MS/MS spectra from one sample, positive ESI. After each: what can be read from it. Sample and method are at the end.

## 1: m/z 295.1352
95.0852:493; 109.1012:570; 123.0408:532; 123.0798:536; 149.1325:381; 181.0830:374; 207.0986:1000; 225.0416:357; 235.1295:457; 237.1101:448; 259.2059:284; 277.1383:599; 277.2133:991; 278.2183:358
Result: By mass alone: 149.1325 C11H17+, 109.1012 C8H13+, 95.0852 C7H11+. Formula: undetermined. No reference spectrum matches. Observed at 5172 s.

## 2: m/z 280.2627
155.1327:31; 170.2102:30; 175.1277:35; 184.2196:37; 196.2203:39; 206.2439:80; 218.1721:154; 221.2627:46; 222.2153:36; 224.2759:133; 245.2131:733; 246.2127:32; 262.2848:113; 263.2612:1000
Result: Ion formula probably C18H34NO+. Observed at 5182 s.

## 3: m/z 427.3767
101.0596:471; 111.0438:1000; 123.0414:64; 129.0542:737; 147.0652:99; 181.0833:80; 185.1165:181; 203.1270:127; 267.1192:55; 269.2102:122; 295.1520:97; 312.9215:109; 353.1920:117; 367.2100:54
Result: C26H51O4+; most likely C26H50O4 as [M+H]+. No structure assigned. Class: Fatty Acyls. (p = 0.95). Observed at 5185 s.
Fragment ions: 269.2102 = C16H29O3+; 203.1270 = C10H19O4+; 185.1165 = C10H17O3+; 147.0652 = C6H11O4+; 129.0542 = C6H9O3+; 111.0438 = C6H7O2+; 101.0596 = C5H9O2+
Possible structures for C26H50O4 [M+H]+ (probability): bis(8-methylnonyl) hexanedioate, CC(C)CCCCCCCOC(=O)CCCCC(=O)OCCCCCCCC(C)C: 21%; didecyl hexanedioate, CCCCCCCCCCOC(=O)CCCCC(=O)OCCCCCCCCCC: 8%; bis(5-methyl-2-propan-2-ylhexyl) hexanedioate, CC(C)CCC(COC(=O)CCCCC(=O)OCC(CCC(C)C)C(C)C)C(C)C: 3%; other: 68%

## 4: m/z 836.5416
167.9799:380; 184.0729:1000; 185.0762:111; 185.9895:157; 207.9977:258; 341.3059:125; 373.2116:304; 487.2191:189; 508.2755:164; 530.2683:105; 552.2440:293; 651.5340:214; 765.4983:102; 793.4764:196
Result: Ion formula probably C46H79NO10P+. Observed at 5198 s.

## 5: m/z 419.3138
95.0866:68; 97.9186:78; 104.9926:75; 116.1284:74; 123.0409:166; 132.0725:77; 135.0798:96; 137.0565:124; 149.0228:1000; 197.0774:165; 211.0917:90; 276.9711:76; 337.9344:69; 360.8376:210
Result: C26H43O4+; most likely C26H42O4 as [M+H]+. No structure assigned. Class: Benzene and substituted derivatives. (p = 0.85). Observed at 5205 s.
Fragment ions: 149.0228 = C8H5O3+; 135.0798 = C9H11O+
Possible structures for C26H42O4 [M+H]+ (probability): Diisononyl phthalate, CC(C)CCCCCCOC(=O)c1ccccc1C(=O)OCCCCCCC(C)C: 30%; other: 70%

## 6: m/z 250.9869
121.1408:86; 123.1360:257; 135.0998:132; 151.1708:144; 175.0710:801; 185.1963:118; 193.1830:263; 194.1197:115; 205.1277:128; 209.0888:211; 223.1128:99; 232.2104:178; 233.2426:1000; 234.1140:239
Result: Reads as inorganic or metal-containing ion. A better scan would help confirm this. (p = 0.78). Observed at 5210 s.

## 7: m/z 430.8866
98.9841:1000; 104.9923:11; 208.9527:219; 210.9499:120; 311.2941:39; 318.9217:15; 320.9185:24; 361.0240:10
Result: Reads as inorganic or metal-containing ion. (p = 0.80). Observed at 5212 s.

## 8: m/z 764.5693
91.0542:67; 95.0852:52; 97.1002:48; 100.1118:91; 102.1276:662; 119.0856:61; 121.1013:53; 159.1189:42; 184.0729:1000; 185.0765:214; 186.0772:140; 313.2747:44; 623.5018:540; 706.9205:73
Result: By mass alone: 121.1013 C9H13+, 119.0856 C9H11+, 102.1276 C6H16N+, 100.1118 C6H14N+, 95.0852 C7H11+, 91.0542 C7H7+. Formula: undetermined. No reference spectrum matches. Observed at 5214 s.

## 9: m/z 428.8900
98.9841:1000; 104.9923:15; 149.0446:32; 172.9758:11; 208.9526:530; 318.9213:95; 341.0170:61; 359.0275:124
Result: Likely Tris(1,3-dichloro-2-propyl) phosphate, O=P(OC(CCl)CCl)(OC(CCl)CCl)OC(CCl)CCl or a close isomer (C9H15Cl6O4P, [M+H]+). Class: Organic phosphoric acids and derivatives. (p = 0.77). Observed at 5218 s.
Fragment ions: 208.9526 = C3H8Cl2O4P+
Possible structures for C9H15Cl6O4P [M+H]+ (probability): Tris(1,3-dichloro-2-propyl) phosphate, O=P(OC(CCl)CCl)(OC(CCl)CCl)OC(CCl)CCl: 49%; other: 51%

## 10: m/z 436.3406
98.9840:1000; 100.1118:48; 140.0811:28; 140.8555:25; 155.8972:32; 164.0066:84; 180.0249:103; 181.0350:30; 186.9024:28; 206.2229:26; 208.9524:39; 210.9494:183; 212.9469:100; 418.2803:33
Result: Ion formula probably C26H46NO4+. A better scan would help confirm this. Some main peaks are unassigned, so the spectrum may be mixed. Observed at 5224 s.

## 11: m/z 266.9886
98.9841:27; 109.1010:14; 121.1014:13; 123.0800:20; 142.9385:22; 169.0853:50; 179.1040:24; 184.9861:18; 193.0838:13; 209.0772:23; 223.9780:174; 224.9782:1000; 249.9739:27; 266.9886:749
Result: Reads as inorganic or metal-containing ion. (p = 0.80). Observed at 5227 s.

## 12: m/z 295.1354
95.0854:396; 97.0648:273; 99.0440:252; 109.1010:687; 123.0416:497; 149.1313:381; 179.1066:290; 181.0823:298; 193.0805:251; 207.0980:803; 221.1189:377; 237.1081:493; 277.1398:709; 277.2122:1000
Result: By mass alone: 109.1010 C8H13+, 99.0440 C5H7O2+, 97.0648 C6H9O+, 95.0854 C7H11+. Formula: undetermined. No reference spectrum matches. Observed at 5239 s.

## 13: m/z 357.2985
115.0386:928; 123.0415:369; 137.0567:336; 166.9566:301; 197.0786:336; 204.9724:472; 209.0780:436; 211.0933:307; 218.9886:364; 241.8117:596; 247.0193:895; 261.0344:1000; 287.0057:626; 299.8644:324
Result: C21H41O4+; most likely C21H40O4 as [M+H]+. No structure assigned. Some main peaks are unassigned, so the spectrum may be mixed. Observed at 5242 s.

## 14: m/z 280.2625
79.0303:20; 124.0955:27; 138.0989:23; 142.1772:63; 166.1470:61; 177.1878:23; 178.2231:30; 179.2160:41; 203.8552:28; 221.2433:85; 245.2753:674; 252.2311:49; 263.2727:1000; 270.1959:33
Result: Ion formula C18H34NO+; adduct and structure open. A better scan would help confirm this. Some main peaks are unassigned, so the spectrum may be mixed. Observed at 5249 s.

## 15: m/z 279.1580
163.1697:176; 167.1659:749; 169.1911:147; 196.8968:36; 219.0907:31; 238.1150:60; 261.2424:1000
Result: Ion formula C16H23O4+; adduct and structure open. A better scan would help confirm this. Some main peaks are unassigned, so the spectrum may be mixed. Observed at 5252 s.

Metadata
Source: Mus musculus
Instrument: LTQ Orbitrap Velos
This injection: treatment: mock (PBS); extract: MPLEx chloroform/methanol, lipid phase; strain: C57BL/6J; time: 2 days; method: LC-MS/MS lipidomics, positive mode, C18 150 mm; material: brain cortex
Dataset: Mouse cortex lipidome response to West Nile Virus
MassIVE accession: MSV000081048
